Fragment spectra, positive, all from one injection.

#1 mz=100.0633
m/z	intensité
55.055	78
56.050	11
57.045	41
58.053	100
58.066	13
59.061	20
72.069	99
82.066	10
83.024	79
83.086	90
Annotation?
Mass differences fit CO to 72.069, C2H2O to 58.053. By mass alone: 59.061 C2H7N2+, 58.066 C3H8N+, 57.045 C2H5N2+, 56.050 C3H6N+, 55.055 C4H7+. It comes off at 15.4 min.

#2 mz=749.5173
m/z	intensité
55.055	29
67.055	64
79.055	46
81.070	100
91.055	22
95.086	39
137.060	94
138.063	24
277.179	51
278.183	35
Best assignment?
By mass alone: 95.086 C7H11+, 91.055 C7H7+, 81.070 C6H9+, 79.055 C6H7+, 67.055 C5H7+, 55.055 C4H7+. Often a marker: 91.055 (benzyl or tropylium); isomers are possible. It comes off at 15.4 min.

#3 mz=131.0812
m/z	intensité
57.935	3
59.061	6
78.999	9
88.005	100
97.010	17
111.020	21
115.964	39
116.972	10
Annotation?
Tentative composition C5H11N2O2+. This ion alone may not settle the call. Much of the strong signal is not assigned to this ion. It comes off at 15.4 min.

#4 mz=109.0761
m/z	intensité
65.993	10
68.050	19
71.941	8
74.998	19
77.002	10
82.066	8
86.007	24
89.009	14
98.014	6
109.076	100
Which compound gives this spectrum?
Ion formula C6H9N2+; adduct and structure open. May be an in-source fragment. It comes off at 15.4 min.

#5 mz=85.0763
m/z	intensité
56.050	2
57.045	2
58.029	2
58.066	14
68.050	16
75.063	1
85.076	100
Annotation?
C4H9N2+; most likely C4H8N2 as [M+H]+. No structure assigned. Confidence 0.71. It comes off at 15.4 min.
Candidates for C4H8N2 [M+H]+, with the chance of each: 4-aminobutanenitrile, N#CCCCN, p=0.11; 2-methylpropane-1,3-diimine, CC(C=N)C=N, p=0.04; not listed, p=0.85
Annotated peaks: 56.050 = C3H6N+ loss of CH3N; 57.045 = C2H5N2+ loss of C2H4; 58.066 = C3H8N+ loss of HCN; 68.050 = C4H6N+ loss of NH3; 85.076 = C4H9N2+ precursor

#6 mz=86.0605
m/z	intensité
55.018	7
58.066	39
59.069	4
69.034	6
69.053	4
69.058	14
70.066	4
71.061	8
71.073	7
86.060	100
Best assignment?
C4H8NO+; most likely C4H7NO as [M+H]+. No structure assigned. Confidence 0.80. It comes off at 15.5 min.
Annotated peaks: 55.018 = C3H3O+ loss of CH5N; 58.066 = C3H8N+ loss of CO; 69.034 = C4H5O+ loss of NH3; 86.060 = C4H8NO+ precursor

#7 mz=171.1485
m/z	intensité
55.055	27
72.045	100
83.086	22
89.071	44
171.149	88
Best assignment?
C9H19N2O+; most likely C9H18N2O as [M+H]+. No structure assigned. Confidence 0.89. It comes off at 15.5 min.
Candidates for C9H18N2O [M+H]+, with the chance of each: 3-Cyclohexyl-1,1-dimethylurea, CN(C)C(=O)NC1CCCCC1, p=0.28; not listed, p=0.72
Annotated peaks: 55.055 = C4H7+; 72.045 = C3H6NO+ loss of C6H13N; 83.086 = C6H11+ loss of C3H8N2O; 89.071 = C3H9N2O+ loss of C6H10; 171.149 = C9H19N2O+ precursor

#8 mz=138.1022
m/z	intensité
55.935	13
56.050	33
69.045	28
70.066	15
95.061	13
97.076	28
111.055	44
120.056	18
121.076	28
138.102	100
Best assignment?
Ion formula C7H12N3+; adduct and structure open. Confidence 0.99. It comes off at 15.5 min.
Annotated peaks: 56.050 = C3H6N+ loss of C4H6N2; 69.045 = C3H5N2+ loss of C4H7N; 70.066 = C4H8N+ loss of C3H4N2; 95.061 = C5H7N2+ loss of C2H5N; 97.076 = C5H9N2+ loss of C2H3N; 121.076 = C7H9N2+ loss of NH3; 138.102 = C7H12N3+ precursor

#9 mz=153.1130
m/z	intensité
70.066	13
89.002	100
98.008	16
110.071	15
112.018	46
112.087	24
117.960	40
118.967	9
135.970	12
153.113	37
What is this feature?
Ion formula C7H13N4+; adduct and structure open. Much of the strong signal is not assigned to this ion. It comes off at 15.5 min.

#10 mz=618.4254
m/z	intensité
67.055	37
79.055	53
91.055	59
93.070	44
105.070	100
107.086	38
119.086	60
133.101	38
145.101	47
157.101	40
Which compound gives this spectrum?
Ranked ion formulas (unconfirmed): C38H56N3O4+ 0.14. By mass alone: 157.101 C12H13+, 145.101 C11H13+, 133.101 C10H13+, 119.086 C9H11+, 107.086 C8H11+, 105.070 C8H9+, 93.070 C7H9+, 91.055 C7H7+, 79.055 C6H7+, 67.055 C5H7+. Often a marker: 91.055 (benzyl or tropylium); isomers are possible. It comes off at 15.5 min.

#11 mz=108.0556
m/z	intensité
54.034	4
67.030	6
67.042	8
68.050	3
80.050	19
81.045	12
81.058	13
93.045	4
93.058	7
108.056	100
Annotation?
C5H6N3+; most likely C5H5N3 as [M+H]+. No structure assigned. It comes off at 15.5 min.

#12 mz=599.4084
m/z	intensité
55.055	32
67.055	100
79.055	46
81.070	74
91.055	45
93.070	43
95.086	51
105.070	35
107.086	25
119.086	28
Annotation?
Tentative composition C40H55O4+. This ion alone may not settle the call. Confidence 0.65. It comes off at 15.6 min.
Annotated peaks: 55.055 = C4H7+; 67.055 = C5H7+; 79.055 = C6H7+; 81.070 = C6H9+; 91.055 = C7H7+; 93.070 = C7H9+; 95.086 = C7H11+; 105.070 = C8H9+; 107.086 = C8H11+; 119.086 = C9H11+

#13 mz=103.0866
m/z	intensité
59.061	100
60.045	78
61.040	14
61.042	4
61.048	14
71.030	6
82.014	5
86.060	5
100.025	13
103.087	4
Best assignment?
C4H11N2O+; most likely C4H10N2O as [M+H]+. No structure assigned. Confidence 0.79. It comes off at 15.6 min.
Candidates for C4H10N2O [M+H]+, with the chance of each: 3,5-dimethyl-1,2,4-oxadiazolidine, CC1NOC(C)N1, p=0.18; 2,5-dimethyl-1,3,4-oxadiazolidine, CC1NNC(C)O1, p=0.07; not listed, p=0.75
Annotated peaks: 59.061 = C2H7N2+ loss of C2H4O; 60.045 = C2H6NO+ loss of C2H5N; 86.060 = C4H8NO+ loss of NH3; 103.087 = C4H11N2O+ precursor

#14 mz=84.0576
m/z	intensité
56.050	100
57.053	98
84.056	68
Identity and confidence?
C3H6N3+; most likely C3H5N3 as [M+H]+. No structure assigned. It comes off at 15.6 min.

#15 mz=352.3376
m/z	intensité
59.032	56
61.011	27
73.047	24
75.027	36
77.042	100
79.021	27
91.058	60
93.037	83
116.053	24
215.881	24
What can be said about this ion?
No confident match or formula. It comes off at 15.6 min.

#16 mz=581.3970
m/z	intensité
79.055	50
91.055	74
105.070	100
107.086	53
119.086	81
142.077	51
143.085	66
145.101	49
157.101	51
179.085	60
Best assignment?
Tentative composition C40H53O3+. The call may need more than this one scan. Confidence 0.61. It comes off at 15.6 min.
Annotated peaks: 79.055 = C6H7+; 91.055 = C7H7+; 105.070 = C8H9+; 107.086 = C8H11+; 119.086 = C9H11+; 142.077 = C11H10+•; 143.085 = C11H11+; 145.101 = C11H13+; 157.101 = C12H13+; 179.085 = C14H11+

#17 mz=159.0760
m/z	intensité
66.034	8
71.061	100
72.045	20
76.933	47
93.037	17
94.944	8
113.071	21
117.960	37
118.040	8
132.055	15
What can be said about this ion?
C6H11N2O3+; most likely C6H10N2O3 as [M+H]+. No structure assigned. Confidence 0.85. It comes off at 15.6 min.
Annotated peaks: 66.034 = C4H4N+ loss of C2H7NO3; 71.061 = C3H7N2+ loss of C3H4O3; 72.045 = C3H6NO+ loss of C3H5NO2; 113.071 = C5H9N2O+ loss of CH2O2

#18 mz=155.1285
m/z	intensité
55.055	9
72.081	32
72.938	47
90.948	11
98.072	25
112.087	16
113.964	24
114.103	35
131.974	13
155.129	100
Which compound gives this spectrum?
Ion formula C7H15N4+; adduct and structure open. Confidence 0.99. It comes off at 15.6 min.
Annotated peaks: 55.055 = C4H7+; 72.081 = C4H10N+ loss of C3H5N3; 98.072 = C4H8N3+ loss of C3H7N; 112.087 = C5H10N3+ loss of C2H5N; 114.103 = C5H12N3+ loss of C2H3N; 155.129 = C7H15N4+ precursor

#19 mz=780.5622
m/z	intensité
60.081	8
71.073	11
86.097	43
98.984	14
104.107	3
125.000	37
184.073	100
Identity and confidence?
By mass alone: 86.097 C5H12N+, 60.081 C3H10N+. It comes off at 15.6 min.

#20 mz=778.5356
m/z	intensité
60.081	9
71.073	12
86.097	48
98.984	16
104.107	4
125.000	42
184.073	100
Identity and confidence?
Tentative composition C42H78NNaO8P+. Class: Glycerophospholipids. This ion alone may not settle the call. Confidence 0.86. It comes off at 15.6 min.
Annotated peaks: 60.081 = C3H10N+; 86.097 = C5H12N+

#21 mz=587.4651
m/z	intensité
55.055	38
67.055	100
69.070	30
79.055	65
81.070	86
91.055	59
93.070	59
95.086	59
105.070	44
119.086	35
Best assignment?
Tentative composition C37H63O5+. It comes off at 15.6 min.
Annotated peaks: 55.055 = C4H7+; 67.055 = C5H7+; 69.070 = C5H9+; 79.055 = C6H7+; 81.070 = C6H9+; 91.055 = C7H7+; 93.070 = C7H9+; 95.086 = C7H11+; 105.070 = C8H9+; 119.086 = C9H11+

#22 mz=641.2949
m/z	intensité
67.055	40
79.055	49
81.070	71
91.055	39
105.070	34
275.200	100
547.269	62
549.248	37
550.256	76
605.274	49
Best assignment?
C36H41N4O7+; most likely C36H40N4O7 as [M+H]+. No structure assigned. This scan alone may not settle the call. Confidence 0.86. It comes off at 15.7 min.
Annotated peaks: 67.055 = C5H7+; 79.055 = C6H7+; 81.070 = C6H9+; 91.055 = C7H7+; 105.070 = C8H9+; 550.256 = C30H36N3O7+ loss of C6H5N; 605.274 = C36H37N4O5+ loss of 2 H2O

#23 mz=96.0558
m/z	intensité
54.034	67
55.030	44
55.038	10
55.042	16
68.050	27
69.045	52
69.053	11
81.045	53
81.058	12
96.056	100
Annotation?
Tentative composition C4H6N3+. Confidence 0.70. It comes off at 15.7 min.
Candidates for C4H5N3 [M+H]+, with the chance of each: 2-aminopyrimidine, Nc1ncccn1, p=0.14; not listed, p=0.86
Annotated peaks: 54.034 = C3H4N+ loss of CH2N2; 55.030 = C2H3N2+ loss of C2H3N; 69.045 = C3H5N2+ loss of HCN; 96.056 = C4H6N3+ precursor

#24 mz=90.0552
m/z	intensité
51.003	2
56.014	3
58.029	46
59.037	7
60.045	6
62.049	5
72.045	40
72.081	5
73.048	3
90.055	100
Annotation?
C3H8NO2+; most likely C3H7NO2 as [M+H]+. No structure assigned. Confidence 0.88. It comes off at 15.7 min.
Candidates for C3H7NO2 [M+H]+, with the chance of each: Alanine, CC(N)C(=O)O, p=0.22; methoxyacetamide, COCC(N)=O, p=0.03; 2-aminocyclopropane-1,1-diol, NC1CC1(O)O, p=0.03; not listed, p=0.72
Annotated peaks: 56.014 = C2H2NO+ loss of CH6O; 58.029 = C2H4NO+ loss of CH4O; 60.045 = C2H6NO+ loss of CH2O; 72.045 = C3H6NO+ loss of H2O; 90.055 = C3H8NO2+ precursor

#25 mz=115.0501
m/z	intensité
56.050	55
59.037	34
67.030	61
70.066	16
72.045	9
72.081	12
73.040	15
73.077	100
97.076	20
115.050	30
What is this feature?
Tentative composition C4H7N2O2+. Confidence 0.56. It comes off at 15.7 min.
Annotated peaks: 56.050 = C3H6N+ loss of CHNO2; 67.030 = C3H3N2+ loss of CH4O2; 72.045 = C3H6NO+ loss of HNCO; 73.040 = C2H5N2O+ loss of C2H2O; 115.050 = C4H7N2O2+ precursor

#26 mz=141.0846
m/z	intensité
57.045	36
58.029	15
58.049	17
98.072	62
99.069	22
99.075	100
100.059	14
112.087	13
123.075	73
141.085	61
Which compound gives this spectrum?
Mass differences fit H2O to 123.075, C2H2O to 99.075. It comes off at 15.7 min.

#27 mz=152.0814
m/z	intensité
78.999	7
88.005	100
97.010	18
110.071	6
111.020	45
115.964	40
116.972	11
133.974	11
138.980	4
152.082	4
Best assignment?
Tentative composition C7H10N3O+. The call may need more than this one scan. Much of the strong signal is not assigned to this ion. It comes off at 15.7 min.

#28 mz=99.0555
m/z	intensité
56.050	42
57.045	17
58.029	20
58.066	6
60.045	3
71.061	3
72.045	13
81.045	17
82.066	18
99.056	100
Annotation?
Tentative composition C4H7N2O+. Confidence 0.80. It comes off at 15.7 min.
Annotated peaks: 56.050 = C3H6N+ loss of HNCO; 57.045 = C2H5N2+ loss of C2H2O; 58.029 = C2H4NO+ loss of C2H3N; 60.045 = C2H6NO+ loss of C2HN; 71.061 = C3H7N2+ loss of CO; 72.045 = C3H6NO+ loss of HCN; 81.045 = C4H5N2+ loss of H2O; 99.056 = C4H7N2O+ precursor

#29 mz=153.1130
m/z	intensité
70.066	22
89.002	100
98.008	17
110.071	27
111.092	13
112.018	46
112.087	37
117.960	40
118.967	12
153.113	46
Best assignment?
Ion formula C7H13N4+; adduct and structure open. Much of the strong signal is not assigned to this ion. It comes off at 15.7 min.

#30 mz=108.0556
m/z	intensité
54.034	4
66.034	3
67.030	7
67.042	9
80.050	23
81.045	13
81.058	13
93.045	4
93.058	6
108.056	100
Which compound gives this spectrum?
C5H6N3+; most likely C5H5N3 as [M+H]+. No structure assigned. It comes off at 15.7 min.

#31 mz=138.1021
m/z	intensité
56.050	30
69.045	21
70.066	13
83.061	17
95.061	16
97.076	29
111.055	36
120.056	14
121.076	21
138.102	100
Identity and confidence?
Ion formula C7H12N3+; adduct and structure open. Confidence 1.00. It comes off at 15.7 min.
Annotated peaks: 56.050 = C3H6N+ loss of C4H6N2; 69.045 = C3H5N2+ loss of C4H7N; 70.066 = C4H8N+ loss of C3H4N2; 83.061 = C4H7N2+ loss of C3H5N; 95.061 = C5H7N2+ loss of C2H5N; 97.076 = C5H9N2+ loss of C2H3N; 121.076 = C7H9N2+ loss of NH3; 138.102 = C7H12N3+ precursor

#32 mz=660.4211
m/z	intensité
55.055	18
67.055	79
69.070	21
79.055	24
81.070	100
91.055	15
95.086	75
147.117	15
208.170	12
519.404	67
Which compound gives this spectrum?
Tentative composition C34H63NO9P+. Confidence 0.52. It comes off at 15.7 min.
Annotated peaks: 55.055 = C4H7+; 67.055 = C5H7+; 69.070 = C5H9+; 79.055 = C6H7+; 81.070 = C6H9+; 91.055 = C7H7+; 95.086 = C7H11+; 147.117 = C11H15+; 208.170 = C13H22NO+; 519.404 = C32H55O5+

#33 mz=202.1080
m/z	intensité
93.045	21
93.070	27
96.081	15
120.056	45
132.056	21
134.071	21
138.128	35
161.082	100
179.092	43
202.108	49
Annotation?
Tentative composition C10H12N5+. Confidence 0.60. It comes off at 15.8 min.
Annotated peaks: 93.045 = C5H5N2+; 93.070 = C7H9+; 96.081 = C6H10N+; 120.056 = C6H6N3+ loss of C4H6N2; 132.056 = C7H6N3+ loss of C3H6N2; 134.071 = C7H8N3+ loss of C3H4N2; 161.082 = C8H9N4+ loss of C2H3N; 202.108 = C10H12N5+ precursor

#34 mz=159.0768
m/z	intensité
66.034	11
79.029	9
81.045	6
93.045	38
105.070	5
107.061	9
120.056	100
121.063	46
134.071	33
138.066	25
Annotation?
Tentative composition C6H11N2O3+. This scan alone may not settle the call. Much of the strong signal is not assigned to this ion. It comes off at 15.8 min.

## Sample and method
Sample origin: Arabidopsis thaliana
Instrument: Q Exactive
Setting: ambient light
Treatment: wounding
Extract: methanol-water (1:1)
Method: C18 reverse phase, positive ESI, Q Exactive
Material: leaves
Genotype: wild type (Col)
Time: 1 h after wounding
Study: Athaliana WT mutant 0-6h positive mode
Repository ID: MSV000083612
